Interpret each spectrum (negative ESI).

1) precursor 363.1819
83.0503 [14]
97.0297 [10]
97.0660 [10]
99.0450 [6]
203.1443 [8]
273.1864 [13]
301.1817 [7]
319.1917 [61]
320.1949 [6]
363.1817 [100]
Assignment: [M-H]- of C20H28O6; probably Andrographic acid, C=C1CCC2C(C)(CO)C(O)CCC2(C)C1C=CC(=CC(=O)O)C(=O)O or a near isomer. Collision energy 27.5.
Possible structures for C20H28O6 [M-H]- (probability): Andrographic acid, C=C1CCC2C(C)(CO)C(O)CCC2(C)C1C=CC(=CC(=O)O)C(=O)O, p=0.39; not listed, p=0.61
Peak assignments: 83.0503 C5H7O-; 97.0297 C5H5O2-; 97.0660 C6H9O-; 99.0450 C5H7O2-; 203.1443 C14H19O- loss of C6H8O5; 273.1864 C18H25O2- loss of C2H2O4; 301.1817 C19H25O3- loss of CH2O3; 319.1917 C19H27O4- loss of CO2; 363.1817 C20H27O6- precursor

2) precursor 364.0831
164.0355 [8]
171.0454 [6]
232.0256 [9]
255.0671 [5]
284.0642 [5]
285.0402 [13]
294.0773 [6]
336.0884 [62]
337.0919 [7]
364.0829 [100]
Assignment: Best ion formula, uncertain: C20H14NO6-. Collision energy 27.5.
Peak assignments: 164.0355 C8H6NO3-; 171.0454 C11H7O2- loss of C9H7NO4; 232.0256 C11H6NO5- loss of C9H8O; 255.0671 C15H11O4- loss of C5H3NO2; 285.0402 C15H9O6- loss of C5H5N; 294.0773 C17H12NO4- loss of C3H2O2; 336.0884 C19H14NO5- loss of CO; 364.0829 C20H14NO6- precursor

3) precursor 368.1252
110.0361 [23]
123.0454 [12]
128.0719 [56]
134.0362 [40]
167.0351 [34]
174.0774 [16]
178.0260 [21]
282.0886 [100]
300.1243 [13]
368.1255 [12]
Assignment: Best ion formula, uncertain: C19H18N3O5-. Collision energy 27.5.
Peak assignments: 110.0361 C4H4N3O-; 123.0454 C7H7O2-; 128.0719 C6H10NO2-; 134.0362 C6H4N3O-; 167.0351 C8H7O4-; 174.0774 C7H12NO4- loss of C12H6N2O; 178.0260 C7H4N3O3- loss of C12H14O2; 282.0886 C15H12N3O3- loss of C4H6O2; 300.1243 C17H18NO4- loss of C2N2O; 368.1255 C19H18N3O5- precursor

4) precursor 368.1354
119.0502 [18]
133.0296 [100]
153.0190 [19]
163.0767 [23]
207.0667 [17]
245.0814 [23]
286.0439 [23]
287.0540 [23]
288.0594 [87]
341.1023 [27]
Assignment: Best ion formula, uncertain: C17H22NO8-. Collision energy 27.5.
Peak assignments: 119.0502 C8H7O-; 133.0296 C8H5O2-; 153.0190 C7H5O4-; 163.0767 C10H11O2-; 207.0667 C11H11O4- loss of C6H11NO4; 245.0814 C14H13O4- loss of C3H9NO4

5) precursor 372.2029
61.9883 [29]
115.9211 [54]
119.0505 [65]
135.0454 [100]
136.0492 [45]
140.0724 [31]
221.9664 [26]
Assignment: Best ion formula, uncertain: C18H30NO7-. Collision energy 27.5.
Peak assignments: 119.0505 C8H7O-; 135.0454 C8H7O2-; 140.0724 C7H10NO2-

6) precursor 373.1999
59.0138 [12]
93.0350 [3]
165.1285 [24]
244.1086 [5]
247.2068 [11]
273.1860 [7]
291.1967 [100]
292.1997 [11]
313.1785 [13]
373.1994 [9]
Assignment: Neutral losses: C2H4O2 to 313.1785. Small ions: 165.1285 C11H17O-, 59.0138 C2H3O2-. No formula scored well. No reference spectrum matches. Collision energy 27.5.

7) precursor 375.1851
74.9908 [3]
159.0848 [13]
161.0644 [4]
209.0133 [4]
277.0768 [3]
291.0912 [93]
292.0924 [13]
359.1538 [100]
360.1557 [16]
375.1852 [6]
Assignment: Candidate ion formulas, none certain: C18H31O6S- (score 0.21, explains 67%). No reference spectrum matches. Collision energy 27.5.

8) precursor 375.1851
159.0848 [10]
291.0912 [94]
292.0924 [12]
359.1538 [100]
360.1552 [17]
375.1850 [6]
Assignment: Candidate ion formulas, none certain: C18H31O6S- (score 0.15, explains 78%). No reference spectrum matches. Collision energy 27.5.

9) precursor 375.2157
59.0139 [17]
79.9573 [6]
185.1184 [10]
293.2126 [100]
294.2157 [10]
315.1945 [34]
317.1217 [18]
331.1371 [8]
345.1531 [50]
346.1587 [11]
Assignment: Neutral losses: C2H4O2 to 315.1945. Small ions: 59.0139 C2H3O2-. No formula scored well. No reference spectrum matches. Collision energy 27.5.

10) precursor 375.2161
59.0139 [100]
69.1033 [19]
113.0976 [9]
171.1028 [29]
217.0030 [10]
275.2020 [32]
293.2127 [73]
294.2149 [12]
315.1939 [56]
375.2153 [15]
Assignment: Small ions: 171.1028 C9H15O3-, 113.0976 C7H13O-, 59.0139 C2H3O2-. No formula scored well. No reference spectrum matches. Collision energy 27.5.

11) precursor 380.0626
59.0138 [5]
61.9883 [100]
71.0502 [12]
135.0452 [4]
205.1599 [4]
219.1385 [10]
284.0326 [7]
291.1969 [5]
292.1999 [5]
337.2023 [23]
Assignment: Candidate ion formulas, none certain: C16H14NO10- (score 0.87, explains 49%). If C16H14NO10-: peaks explained: 135.0452 C8H7O2-, 71.0502 C4H7O-, 59.0138 C2H3O2-. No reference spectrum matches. Collision energy 27.5.

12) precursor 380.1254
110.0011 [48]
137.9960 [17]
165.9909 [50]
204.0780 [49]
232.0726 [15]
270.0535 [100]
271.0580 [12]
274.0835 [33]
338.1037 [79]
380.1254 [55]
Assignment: Best ion formula, uncertain: C20H18N3O5-. Collision energy 27.5.
Possible structures for C20H19N3O5 [M-H]- (probability): O=C(O)C1Cc2cc([N+](=O)[O-])ccc2N2CC3CC(Cn4c3cccc4=O)C12, p=0.10; not listed, p=0.90
Peak assignments: 204.0780 C10H10N3O2- loss of C10H8O3; 232.0726 C11H10N3O3- loss of C9H8O2; 270.0535 C15H10O5-•; 274.0835 C13H12N3O4- loss of C7H6O; 338.1037 C19H16NO5- loss of CH2N2; 380.1254 C20H18N3O5- precursor

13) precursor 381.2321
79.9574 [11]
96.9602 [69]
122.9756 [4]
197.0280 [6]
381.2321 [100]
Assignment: Tentatively 2-(2-tetradecoxyethoxy)ethyl hydrogen sulfate, CCCCCCCCCCCCCCOCCOCCOS(=O)(=O)O or a related isomer (C18H38O6S, [M-H]-). Likely class: Organic sulfuric acids and derivatives. Collision energy 27.5.
Possible structures for C18H38O6S [M-H]- (probability): 2-(2-tetradecoxyethoxy)ethyl hydrogen sulfate, CCCCCCCCCCCCCCOCCOCCOS(=O)(=O)O, p=0.59; not listed, p=0.41
Peak assignments: 96.9602 HO4S-; 122.9756 C2H3O4S-; 381.2321 C18H37O6S- precursor

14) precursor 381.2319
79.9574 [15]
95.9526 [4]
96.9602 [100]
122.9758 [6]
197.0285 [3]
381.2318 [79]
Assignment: Tentatively 2-(2-tetradecoxyethoxy)ethyl hydrogen sulfate, CCCCCCCCCCCCCCOCCOCCOS(=O)(=O)O or a related isomer (C18H38O6S, [M-H]-). Likely class: Organic sulfuric acids and derivatives. Collision energy 27.5.
Possible structures for C18H38O6S [M-H]- (probability): 2-(2-tetradecoxyethoxy)ethyl hydrogen sulfate, CCCCCCCCCCCCCCOCCOCCOS(=O)(=O)O, p=0.60; not listed, p=0.40
Peak assignments: 96.9602 HO4S-; 122.9758 C2H3O4S-; 381.2318 C18H37O6S- precursor

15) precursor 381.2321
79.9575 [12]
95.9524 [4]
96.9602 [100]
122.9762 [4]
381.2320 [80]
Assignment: Tentatively 2-(2-tetradecoxyethoxy)ethyl hydrogen sulfate, CCCCCCCCCCCCCCOCCOCCOS(=O)(=O)O or a related isomer (C18H38O6S, [M-H]-). Likely class: Organic sulfuric acids and derivatives. Collision energy 27.5.
Possible structures for C18H38O6S [M-H]- (probability): 2-(2-tetradecoxyethoxy)ethyl hydrogen sulfate, CCCCCCCCCCCCCCOCCOCCOS(=O)(=O)O, p=0.60; not listed, p=0.40
Peak assignments: 96.9602 HO4S-; 122.9762 C2H3O4S-; 381.2320 C18H37O6S- precursor

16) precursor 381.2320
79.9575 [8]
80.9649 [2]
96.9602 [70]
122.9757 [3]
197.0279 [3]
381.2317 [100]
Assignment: Tentatively 2-(2-tetradecoxyethoxy)ethyl hydrogen sulfate, CCCCCCCCCCCCCCOCCOCCOS(=O)(=O)O or a related isomer (C18H38O6S, [M-H]-). Likely class: Organic sulfuric acids and derivatives. Collision energy 27.5.
Possible structures for C18H38O6S [M-H]- (probability): 2-(2-tetradecoxyethoxy)ethyl hydrogen sulfate, CCCCCCCCCCCCCCOCCOCCOS(=O)(=O)O, p=0.59; not listed, p=0.41
Peak assignments: 96.9602 HO4S-; 122.9757 C2H3O4S-; 381.2317 C18H37O6S- precursor

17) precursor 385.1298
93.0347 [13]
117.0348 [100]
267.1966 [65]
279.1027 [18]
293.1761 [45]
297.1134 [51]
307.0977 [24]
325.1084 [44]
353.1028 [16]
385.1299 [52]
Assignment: Neutral losses: C2H4O2 to 325.1084. Small ions: 93.0347 C6H5O-. No formula scored well. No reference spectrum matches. Collision energy 27.5.

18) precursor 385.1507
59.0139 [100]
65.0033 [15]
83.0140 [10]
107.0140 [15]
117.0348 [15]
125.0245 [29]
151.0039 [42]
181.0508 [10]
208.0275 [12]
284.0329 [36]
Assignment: Best ion formula, uncertain: C18H25O9-. Collision energy 27.5.
Peak assignments: 59.0139 C2H3O2-; 65.0033 C4HO-; 83.0140 C4H3O2-; 117.0348 C8H5O-; 125.0245 C6H5O3-; 181.0508 C9H9O4-

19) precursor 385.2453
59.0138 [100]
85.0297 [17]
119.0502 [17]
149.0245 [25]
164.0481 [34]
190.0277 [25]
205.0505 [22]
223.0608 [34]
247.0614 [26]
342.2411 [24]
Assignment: Small ions: 85.0297 C4H5O2-, 59.0138 C2H3O2-. No formula scored well. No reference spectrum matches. Collision energy 27.5.

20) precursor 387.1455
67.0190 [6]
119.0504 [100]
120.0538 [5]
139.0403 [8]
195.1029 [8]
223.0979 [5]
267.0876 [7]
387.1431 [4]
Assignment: Likely formula C21H24O7 ([M-H]-, ion C21H23O7-). Collision energy 27.5.
Peak assignments: 67.0190 C4H3O-; 119.0504 C8H7O-; 139.0403 C7H7O3-; 195.1029 C11H15O3- loss of C10H8O4; 223.0979 C12H15O4- loss of C9H8O3; 267.0876 C13H15O6- loss of C8H8O; 387.1431 C21H23O7- precursor

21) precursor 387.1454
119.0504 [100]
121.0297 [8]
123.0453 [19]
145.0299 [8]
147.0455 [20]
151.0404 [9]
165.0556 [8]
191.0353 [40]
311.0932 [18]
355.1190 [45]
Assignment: Best ion formula, uncertain: C21H23O7-. Collision energy 27.5.
Peak assignments: 119.0504 C8H7O-; 121.0297 C7H5O2-; 123.0453 C7H7O2-; 145.0299 C9H5O2-; 147.0455 C9H7O2-; 151.0404 C8H7O3-; 165.0556 C9H9O3-; 191.0353 C10H7O4- loss of C11H16O3; 311.0932 C18H15O5- loss of C3H8O2; 355.1190 C20H19O6- loss of CH4O

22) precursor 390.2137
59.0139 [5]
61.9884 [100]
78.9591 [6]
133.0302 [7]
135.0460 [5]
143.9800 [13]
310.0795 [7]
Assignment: Best ion formula, uncertain: C18H32NO8-. Collision energy 27.5.
Peak assignments: 59.0139 C2H3O2-; 133.0302 C8H5O2-; 135.0460 C8H7O2-

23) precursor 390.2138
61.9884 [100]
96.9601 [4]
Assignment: Candidate ion formulas, none certain: C18H32NO8- (score 0.67, explains 54%). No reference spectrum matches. Collision energy 27.5.

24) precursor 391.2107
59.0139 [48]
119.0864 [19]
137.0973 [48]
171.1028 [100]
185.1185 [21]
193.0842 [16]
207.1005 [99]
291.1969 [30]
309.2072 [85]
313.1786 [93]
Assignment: Small ions: 171.1028 C9H15O3-, 137.0973 C9H13O-, 119.0864 C9H11-, 59.0139 C2H3O2-. No formula scored well. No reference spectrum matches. Collision energy 27.5.

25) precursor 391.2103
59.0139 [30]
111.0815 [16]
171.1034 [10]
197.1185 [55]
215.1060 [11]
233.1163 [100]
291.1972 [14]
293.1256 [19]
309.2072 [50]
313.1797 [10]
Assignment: Small ions: 171.1034 C9H15O3-, 111.0815 C7H11O-, 59.0139 C2H3O2-. No formula scored well. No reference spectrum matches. Collision energy 27.5.

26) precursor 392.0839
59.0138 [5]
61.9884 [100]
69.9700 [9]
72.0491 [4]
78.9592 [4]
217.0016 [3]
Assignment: Candidate ion formulas, none certain: C18H19ClN3O3S- (score 0.19, explains 65%). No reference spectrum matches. Collision energy 27.5.

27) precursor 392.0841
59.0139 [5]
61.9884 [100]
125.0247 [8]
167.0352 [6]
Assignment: Candidate ion formulas, none certain: C14H18NO12- (score 0.64, explains 95%); C18H19ClN3O3S- (score 0.19, explains 95%); C15H22NO7S2- (score 0.15, explains 95%). If C14H18NO12-: fragments: 167.0352 C8H7O4-, 125.0247 C6H5O3-, 59.0139 C2H3O2-. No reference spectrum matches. Collision energy 27.5.

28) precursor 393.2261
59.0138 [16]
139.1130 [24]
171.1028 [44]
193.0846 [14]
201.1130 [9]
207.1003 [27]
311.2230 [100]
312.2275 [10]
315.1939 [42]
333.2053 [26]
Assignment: Neutral losses: C2H4O2 to 333.2053. Small ions: 171.1028 C9H15O3-, 139.1130 C9H15O-, 59.0138 C2H3O2-. No formula scored well. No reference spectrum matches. Collision energy 27.5.

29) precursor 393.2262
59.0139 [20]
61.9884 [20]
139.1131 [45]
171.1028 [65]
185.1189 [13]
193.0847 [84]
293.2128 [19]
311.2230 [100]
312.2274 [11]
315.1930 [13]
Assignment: Small ions: 171.1028 C9H15O3-, 139.1131 C9H15O-, 59.0139 C2H3O2-. No formula scored well. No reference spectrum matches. Collision energy 27.5.

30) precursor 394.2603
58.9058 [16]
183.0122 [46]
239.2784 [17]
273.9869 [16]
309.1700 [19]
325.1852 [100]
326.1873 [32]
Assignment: Best ion formula, uncertain: C22H36NO5-. Some main peaks are unassigned, so the spectrum may be mixed. Collision energy 27.5.

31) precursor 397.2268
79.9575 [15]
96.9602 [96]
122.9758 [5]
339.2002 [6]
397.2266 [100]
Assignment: Tentatively 2-[2-(2-dodecoxyethoxy)ethoxy]ethyl hydrogen sulfate, CCCCCCCCCCCCOCCOCCOCCOS(=O)(=O)O or a related isomer (C18H38O7S, [M-H]-). Likely class: Organic sulfuric acids and derivatives. Collision energy 27.5.
Possible structures for C18H38O7S [M-H]- (probability): 2-[2-(2-dodecoxyethoxy)ethoxy]ethyl hydrogen sulfate, CCCCCCCCCCCCOCCOCCOCCOS(=O)(=O)O, p=0.59; not listed, p=0.41
Peak assignments: 96.9602 HO4S-; 122.9758 C2H3O4S-; 397.2266 C18H37O7S- precursor

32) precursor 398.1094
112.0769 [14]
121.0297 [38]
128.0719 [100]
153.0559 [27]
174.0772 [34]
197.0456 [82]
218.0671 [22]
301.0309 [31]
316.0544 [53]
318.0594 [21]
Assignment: Best ion formula, uncertain: C17H20NO10-. Collision energy 27.5.
Peak assignments: 112.0769 C6H10NO-; 121.0297 C7H5O2-; 128.0719 C6H10NO2-; 153.0559 C8H9O3-; 174.0772 C7H12NO4-; 197.0456 C9H9O5-; 218.0671 C8H12NO6- loss of C9H8O4; 318.0594 C12H14O10-•

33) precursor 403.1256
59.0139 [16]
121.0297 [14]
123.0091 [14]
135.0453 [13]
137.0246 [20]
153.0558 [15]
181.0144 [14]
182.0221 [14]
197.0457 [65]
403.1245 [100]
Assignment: Best ion formula, uncertain: C17H23O11-. Collision energy 27.5.
Peak assignments: 59.0139 C2H3O2-; 121.0297 C7H5O2-; 135.0453 C8H7O2-; 137.0246 C7H5O3-; 153.0558 C8H9O3-; 181.0144 C8H5O5-; 182.0221 C8H6O5-•; 197.0457 C9H9O5-; 403.1245 C17H23O11- precursor

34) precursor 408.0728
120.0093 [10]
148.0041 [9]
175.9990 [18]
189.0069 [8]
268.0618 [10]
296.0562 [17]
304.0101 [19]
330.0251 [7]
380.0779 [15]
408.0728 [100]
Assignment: Best ion formula, uncertain: C21H14NO8-. Collision energy 27.5.
Peak assignments: 268.0618 C15H10NO4- loss of C6H4O4; 296.0562 C16H10NO5- loss of C5H4O3; 330.0251 C15H8NO8- loss of C6H6; 380.0779 C20H14NO7- loss of CO; 408.0728 C21H14NO8- precursor

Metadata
Source given for the study: Scutellaria barbata
Acquired on: Q Exactive
Title: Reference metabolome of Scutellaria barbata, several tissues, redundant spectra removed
